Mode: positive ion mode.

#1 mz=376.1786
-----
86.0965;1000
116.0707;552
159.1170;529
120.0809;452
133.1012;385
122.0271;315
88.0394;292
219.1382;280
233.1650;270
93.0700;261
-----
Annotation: Best ion formula, uncertain: C17H30NO6S+. Confidence 0.50. RT = 2.8 min.
Assigned peaks: m/z 86.0965 C5H12N+; m/z 88.0394 C3H6NO2+; m/z 93.0700 C7H9+; m/z 116.0707 C5H10NO2+; m/z 120.0809 C8H10N+; m/z 122.0271 C3H8NO2S+; m/z 159.1170 C12H15+; m/z 219.1382 C14H19O2+

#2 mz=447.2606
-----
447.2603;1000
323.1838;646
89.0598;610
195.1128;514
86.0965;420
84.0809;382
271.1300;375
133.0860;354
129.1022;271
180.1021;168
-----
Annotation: Fragments with one fitting formula: 129.1022 C6H13N2O+, 89.0598 C4H9O2+, 86.0965 C5H12N+, 84.0809 C5H10N+. Often a marker: 89.0598 (polyethylene glycol unit), 86.0965 (leucine or isoleucine immonium), 84.0809 (lysine or pipecolate immonium); isomers are possible. No confident formula. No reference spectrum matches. RT = 2.8 min

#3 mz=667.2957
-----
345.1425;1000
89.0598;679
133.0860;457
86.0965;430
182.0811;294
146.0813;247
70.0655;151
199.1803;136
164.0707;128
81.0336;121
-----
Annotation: Fragments with one fitting formula: 146.0813 C6H12NO3+, 89.0598 C4H9O2+, 86.0965 C5H12N+, 81.0336 C5H5O+, 70.0655 C4H8N+. Often a marker: 89.0598 (polyethylene glycol unit), 86.0965 (leucine or isoleucine immonium), 70.0655 (proline immonium); isomers are possible. No confident formula. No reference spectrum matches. RT = 2.8 min

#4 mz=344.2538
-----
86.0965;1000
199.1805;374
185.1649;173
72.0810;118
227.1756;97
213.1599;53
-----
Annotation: [M+H]+ of C17H33N3O4; a weak lead is Val-Leu-Ile, CCC(C)C(NC(=O)C(CC(C)C)NC(=O)C(N)C(C)C)C(=O)O or something close to it. Class: Polypeptides. Confidence 0.51. RT = 2.8 min.
Assigned peaks: m/z 72.0810 C4H10N+; m/z 86.0965 C5H12N+; m/z 185.1649 C10H21N2O+; m/z 199.1805 C11H23N2O+; m/z 213.1599 C11H21N2O2+; m/z 227.1756 C12H23N2O2+

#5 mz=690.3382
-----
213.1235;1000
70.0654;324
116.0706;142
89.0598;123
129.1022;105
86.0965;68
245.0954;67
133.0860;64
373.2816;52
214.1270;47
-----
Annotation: C30H52N5O11S+; most likely C30H51N5O11S as [M+H]+. No structure assigned. Confidence 0.85. RT = 2.8 min.
Assigned peaks: m/z 70.0654 C4H8N+; m/z 86.0965 C5H12N+; m/z 89.0598 C4H9O2+; m/z 116.0706 C5H10NO2+; m/z 129.1022 C6H13N2O+; m/z 213.1235 C10H17N2O3+; m/z 373.2816 C18H37N4O4+
Candidates for C30H51N5O11S [M+H]+, with the chance of each: CSCCC(NCC(=O)C(O)C(O)C(O)CO)C(=O)NC(C)C(=O)NC(CC(C)C)C(=O)N1CCCC1C(=O)N1CCCC1C(=O)O (in silico), p=0.20; other, p=0.80

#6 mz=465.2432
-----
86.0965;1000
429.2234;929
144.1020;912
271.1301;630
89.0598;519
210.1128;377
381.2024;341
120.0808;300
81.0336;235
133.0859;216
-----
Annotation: Precursor loses 2 H2O to 429.2234. Ranked ion formulas (unconfirmed): C20H37N2O10+, score 0.62. If C20H37N2O10+: fragments: 429.2234 C20H33N2O8+, 381.2024 C19H29N2O6+, 271.1301 C12H19N2O5+, 210.1128 C11H16NO3+, 144.1020 C7H14NO2+, 120.0808 C8H10N+, 89.0598 C4H9O2+, 86.0965 C5H12N+, 81.0336 C5H5O+. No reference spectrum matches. RT = 2.8 min

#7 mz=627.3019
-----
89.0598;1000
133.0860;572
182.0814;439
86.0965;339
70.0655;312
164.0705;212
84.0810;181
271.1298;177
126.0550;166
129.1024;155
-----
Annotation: Fragments with one fitting formula: 129.1024 C6H13N2O+, 126.0550 C6H8NO2+, 89.0598 C4H9O2+, 86.0965 C5H12N+, 84.0810 C5H10N+, 70.0655 C4H8N+. Often a marker: 89.0598 (polyethylene glycol unit), 86.0965 (leucine or isoleucine immonium), 84.0810 (lysine or pipecolate immonium); isomers are possible. No confident formula. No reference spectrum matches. RT = 2.8 min

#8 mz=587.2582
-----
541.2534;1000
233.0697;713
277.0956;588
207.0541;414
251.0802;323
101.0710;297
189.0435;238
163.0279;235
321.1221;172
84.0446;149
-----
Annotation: Precursor loses CH2O2 to 541.2534. Fragments with one fitting formula: 101.0710 C4H9N2O+, 84.0446 C4H6NO+. No confident formula. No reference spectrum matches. RT = 2.9 min

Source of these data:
Organism: Homo sapiens
Instrument: Q Exactive
Study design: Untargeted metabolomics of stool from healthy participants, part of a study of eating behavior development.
Method: C18 RP-UHPLC, Q Exactive, positive mode
Extract: ethanol-water (9:1)
Material: stool
Clinical group: healthy
Data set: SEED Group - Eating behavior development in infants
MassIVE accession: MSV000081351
